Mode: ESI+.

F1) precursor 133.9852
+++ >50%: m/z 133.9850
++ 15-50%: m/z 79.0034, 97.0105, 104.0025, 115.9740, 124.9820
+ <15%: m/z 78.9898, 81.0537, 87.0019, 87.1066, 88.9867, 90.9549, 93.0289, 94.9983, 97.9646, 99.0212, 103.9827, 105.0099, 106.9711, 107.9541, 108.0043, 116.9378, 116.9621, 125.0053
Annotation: Losses from the precursor: H2O to 115.9740, 2 H2O to 97.9646. It comes off at 0.7 min.

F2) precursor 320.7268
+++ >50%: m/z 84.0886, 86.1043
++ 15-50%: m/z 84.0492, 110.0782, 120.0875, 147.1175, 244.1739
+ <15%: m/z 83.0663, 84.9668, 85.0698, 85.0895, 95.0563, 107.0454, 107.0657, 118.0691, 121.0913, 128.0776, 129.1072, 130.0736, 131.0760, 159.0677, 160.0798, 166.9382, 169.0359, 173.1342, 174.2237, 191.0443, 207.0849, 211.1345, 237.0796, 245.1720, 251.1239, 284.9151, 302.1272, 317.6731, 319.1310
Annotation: Unassigned. It comes off at 2.3 min.

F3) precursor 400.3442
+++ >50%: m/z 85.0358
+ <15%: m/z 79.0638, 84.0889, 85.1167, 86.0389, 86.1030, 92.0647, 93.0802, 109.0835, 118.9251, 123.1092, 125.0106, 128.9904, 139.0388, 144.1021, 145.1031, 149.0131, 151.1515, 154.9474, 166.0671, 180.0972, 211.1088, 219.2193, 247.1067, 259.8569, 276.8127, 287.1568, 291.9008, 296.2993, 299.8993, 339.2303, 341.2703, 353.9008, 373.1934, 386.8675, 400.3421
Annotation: Best ion formula, uncertain: C23H46NO4+. It comes off at 3.0 min.

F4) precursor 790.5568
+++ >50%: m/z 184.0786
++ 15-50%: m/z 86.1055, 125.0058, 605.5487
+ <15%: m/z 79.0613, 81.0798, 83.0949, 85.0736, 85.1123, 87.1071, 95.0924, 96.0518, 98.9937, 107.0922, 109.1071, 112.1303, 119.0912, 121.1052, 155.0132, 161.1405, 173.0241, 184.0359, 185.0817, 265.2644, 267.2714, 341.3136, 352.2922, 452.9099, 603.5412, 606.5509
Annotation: Best ion formula, uncertain: C42H81NO10P+. Much of the strong signal is not assigned to this ion. It comes off at 4.3 min.

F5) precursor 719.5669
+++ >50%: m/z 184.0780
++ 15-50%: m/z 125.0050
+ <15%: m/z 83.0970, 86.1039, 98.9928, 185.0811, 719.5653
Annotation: Ion C39H80N2O7P+, likely [M+H]+ of C39H79N2O7P; structure open. This scan alone may not settle the call. It comes off at 4.7 min.
Assigned peaks: 719.5653 precursor | 184.0780 C12H10NO+

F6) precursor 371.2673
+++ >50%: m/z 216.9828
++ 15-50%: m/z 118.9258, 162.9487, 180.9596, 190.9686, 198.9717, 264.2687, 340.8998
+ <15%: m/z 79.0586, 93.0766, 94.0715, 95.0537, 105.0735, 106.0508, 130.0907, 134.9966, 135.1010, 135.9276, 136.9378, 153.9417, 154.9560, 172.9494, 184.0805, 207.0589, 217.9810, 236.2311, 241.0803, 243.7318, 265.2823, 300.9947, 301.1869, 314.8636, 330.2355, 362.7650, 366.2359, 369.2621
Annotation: No annotation. It comes off at 4.9 min.

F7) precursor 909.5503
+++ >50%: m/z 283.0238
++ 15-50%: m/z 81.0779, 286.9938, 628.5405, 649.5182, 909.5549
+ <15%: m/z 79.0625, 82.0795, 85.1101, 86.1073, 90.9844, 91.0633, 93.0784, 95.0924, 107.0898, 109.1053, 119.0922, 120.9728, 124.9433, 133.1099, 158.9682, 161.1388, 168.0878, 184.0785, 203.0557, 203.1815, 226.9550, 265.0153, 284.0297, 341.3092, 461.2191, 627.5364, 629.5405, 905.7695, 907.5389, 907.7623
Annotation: Best ion formula, uncertain: C47H83NaO13P+. It comes off at 8.7 min.
Assigned peaks: 909.5549 precursor | 341.3092 C21H41O3+ | 286.9938 C8H9NaO8P+ | 203.1815 C15H23+ | 203.0557 C8H11O6+

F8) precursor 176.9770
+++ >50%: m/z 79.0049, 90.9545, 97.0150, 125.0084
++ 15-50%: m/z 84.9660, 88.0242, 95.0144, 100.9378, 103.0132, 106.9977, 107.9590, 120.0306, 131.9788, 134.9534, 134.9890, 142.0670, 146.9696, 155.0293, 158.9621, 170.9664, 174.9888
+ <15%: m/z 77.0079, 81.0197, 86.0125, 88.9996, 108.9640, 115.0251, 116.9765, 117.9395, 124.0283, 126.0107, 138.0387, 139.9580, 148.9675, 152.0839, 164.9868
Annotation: Not annotated. It comes off at 10.2 min.

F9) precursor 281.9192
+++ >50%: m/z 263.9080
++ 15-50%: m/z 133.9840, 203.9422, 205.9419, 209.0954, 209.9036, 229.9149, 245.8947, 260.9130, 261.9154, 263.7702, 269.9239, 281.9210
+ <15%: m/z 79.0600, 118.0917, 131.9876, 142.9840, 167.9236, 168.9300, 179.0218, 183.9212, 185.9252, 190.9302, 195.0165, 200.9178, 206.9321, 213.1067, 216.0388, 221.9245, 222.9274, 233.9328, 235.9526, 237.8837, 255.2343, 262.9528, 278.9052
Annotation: Losses from the precursor: HF to 261.9154. It comes off at 10.5 min.

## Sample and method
MS platform: impact
Run type: pooled QC
Method: organic extract, LC-MS positive
Data set: Leishmania major ear infection Apr 2017
Repository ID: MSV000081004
